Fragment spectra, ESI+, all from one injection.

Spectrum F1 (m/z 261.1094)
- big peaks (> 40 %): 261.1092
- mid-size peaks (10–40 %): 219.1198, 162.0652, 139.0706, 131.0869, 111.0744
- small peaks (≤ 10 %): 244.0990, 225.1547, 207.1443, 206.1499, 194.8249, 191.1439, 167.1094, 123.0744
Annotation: Composition C13H18NaO4+; not identified further. Another ion of the same compound would help confirm this. RT = 479 s

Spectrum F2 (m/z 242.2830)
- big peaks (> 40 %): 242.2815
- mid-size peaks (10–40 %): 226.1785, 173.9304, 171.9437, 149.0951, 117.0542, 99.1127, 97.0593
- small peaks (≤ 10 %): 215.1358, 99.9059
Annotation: Ion formula probably C16H36N+. A better scan would help confirm this. Much of the strong signal is not assigned to this ion. RT = 484 s

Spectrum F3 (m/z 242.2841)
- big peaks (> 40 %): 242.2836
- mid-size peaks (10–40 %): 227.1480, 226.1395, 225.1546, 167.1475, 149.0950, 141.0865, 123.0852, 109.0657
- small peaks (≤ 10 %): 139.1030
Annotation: Ion formula probably C16H36N+. RT = 485 s

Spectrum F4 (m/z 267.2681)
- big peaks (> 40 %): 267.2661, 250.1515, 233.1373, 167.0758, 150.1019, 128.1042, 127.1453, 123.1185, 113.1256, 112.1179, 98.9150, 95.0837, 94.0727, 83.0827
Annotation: Composition C18H35O+; not identified further. A better scan would help confirm this. Much of the strong signal is not assigned to this ion. RT = 499 s

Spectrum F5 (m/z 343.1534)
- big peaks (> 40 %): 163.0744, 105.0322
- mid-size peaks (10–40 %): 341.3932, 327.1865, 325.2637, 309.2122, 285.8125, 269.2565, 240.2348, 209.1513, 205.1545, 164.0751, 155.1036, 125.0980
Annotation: [M+H]+ of C20H22O5; probably Di(propylene glycol) dibenzoate, CC(COCC(C)OC(=O)c1ccccc1)OC(=O)c1ccccc1 or a near isomer. Much of the strong signal is not assigned to this ion. RT = 510 s

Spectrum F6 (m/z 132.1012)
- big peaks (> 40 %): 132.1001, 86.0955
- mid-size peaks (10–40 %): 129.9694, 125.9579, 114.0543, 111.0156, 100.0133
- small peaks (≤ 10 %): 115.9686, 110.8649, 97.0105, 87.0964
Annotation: Composition C6H14NO2+; not identified further. A better scan would help confirm this. RT = 516 s

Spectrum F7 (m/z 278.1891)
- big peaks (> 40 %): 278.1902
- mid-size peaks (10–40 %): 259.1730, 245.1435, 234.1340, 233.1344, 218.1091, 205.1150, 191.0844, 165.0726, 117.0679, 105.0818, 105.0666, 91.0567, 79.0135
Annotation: Composition C20H24N+; not identified further. A better scan would help confirm this. RT = 517 s

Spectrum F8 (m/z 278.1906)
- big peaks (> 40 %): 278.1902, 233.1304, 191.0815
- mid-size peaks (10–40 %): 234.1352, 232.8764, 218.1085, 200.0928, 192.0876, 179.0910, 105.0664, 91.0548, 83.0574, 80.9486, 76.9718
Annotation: Composition C20H24N+; not identified further. RT = 526 s

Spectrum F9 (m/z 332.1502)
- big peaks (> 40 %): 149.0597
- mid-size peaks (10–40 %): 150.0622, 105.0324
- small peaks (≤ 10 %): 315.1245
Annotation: Ion formula probably C18H22NO5+. Another ion of the same compound would help confirm this. Confidence 0.85. RT = 526 s.
Annotated peaks: 105.0324 = C7H5O+; 149.0597 = C9H9O2+

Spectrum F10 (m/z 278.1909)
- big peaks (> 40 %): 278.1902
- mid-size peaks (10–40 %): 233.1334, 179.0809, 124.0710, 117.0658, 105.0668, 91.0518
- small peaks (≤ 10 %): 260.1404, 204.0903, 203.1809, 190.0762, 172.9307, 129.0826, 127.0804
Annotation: Composition C20H24N+; not identified further. RT = 534 s

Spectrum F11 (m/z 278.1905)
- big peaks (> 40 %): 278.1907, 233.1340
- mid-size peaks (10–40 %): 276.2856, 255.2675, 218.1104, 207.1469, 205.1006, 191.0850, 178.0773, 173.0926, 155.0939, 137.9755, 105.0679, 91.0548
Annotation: Composition C20H24N+; not identified further. RT = 537 s

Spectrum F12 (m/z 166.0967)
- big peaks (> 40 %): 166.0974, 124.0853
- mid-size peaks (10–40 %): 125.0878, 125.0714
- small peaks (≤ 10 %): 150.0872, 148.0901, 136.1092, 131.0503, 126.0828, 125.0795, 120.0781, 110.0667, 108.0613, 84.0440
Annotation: Composition C8H12N3O+; not identified further. A better scan would help confirm this. RT = 537 s

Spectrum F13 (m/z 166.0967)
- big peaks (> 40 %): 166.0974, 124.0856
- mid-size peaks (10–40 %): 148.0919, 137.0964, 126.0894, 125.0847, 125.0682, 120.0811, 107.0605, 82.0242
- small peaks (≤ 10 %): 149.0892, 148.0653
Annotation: Ion formula probably C8H12N3O+. A better scan would help confirm this. RT = 538 s

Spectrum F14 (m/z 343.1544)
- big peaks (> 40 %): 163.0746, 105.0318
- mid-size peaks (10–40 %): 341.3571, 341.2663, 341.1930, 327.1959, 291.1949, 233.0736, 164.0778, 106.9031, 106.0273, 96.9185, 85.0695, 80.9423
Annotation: [M+H]+ of C20H22O5; probably Di(propylene glycol) dibenzoate, CC(COCC(C)OC(=O)c1ccccc1)OC(=O)c1ccccc1 or a near isomer. Much of the strong signal is not assigned to this ion. RT = 545 s

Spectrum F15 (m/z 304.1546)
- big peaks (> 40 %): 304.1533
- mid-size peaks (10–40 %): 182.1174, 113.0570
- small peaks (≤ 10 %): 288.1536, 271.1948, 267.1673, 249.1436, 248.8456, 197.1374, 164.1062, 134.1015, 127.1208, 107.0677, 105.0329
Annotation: Composition C17H22NO4+; not identified further. RT = 551 s

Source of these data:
Organism: Homo sapiens
Instrument: maXis
Preparation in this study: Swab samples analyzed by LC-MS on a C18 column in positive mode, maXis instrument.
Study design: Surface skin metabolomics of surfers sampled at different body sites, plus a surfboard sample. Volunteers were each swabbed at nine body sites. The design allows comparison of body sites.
This injection: material: skin swab, chest; method: C18 column, positive mode, maXis
Title: Surferbiome London
